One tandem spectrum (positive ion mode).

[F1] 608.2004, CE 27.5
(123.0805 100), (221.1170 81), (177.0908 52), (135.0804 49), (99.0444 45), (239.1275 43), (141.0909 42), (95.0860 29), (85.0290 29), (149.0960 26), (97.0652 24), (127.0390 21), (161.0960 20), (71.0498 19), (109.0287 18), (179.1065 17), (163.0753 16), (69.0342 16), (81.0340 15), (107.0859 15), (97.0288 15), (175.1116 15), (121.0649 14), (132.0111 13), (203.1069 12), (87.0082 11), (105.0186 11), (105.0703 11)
Small ions: 149.0960 C10H13O+, 141.0909 C8H13O2+, 135.0804 C9H11O+, 123.0805 C8H11O+, 99.0444 C5H7O2+, 97.0652 C6H9O+, 95.0860 C7H11+, 85.0290 C4H5O2+. Candidate ion formulas, none certain: C25H38NO14S+ 0.10.

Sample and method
Source given for the study: Vachellia farnesiana
MS platform: Q Exactive
Dataset: Reference metabolome of Vachellia farnesiana, several tissues, redundant spectra removed
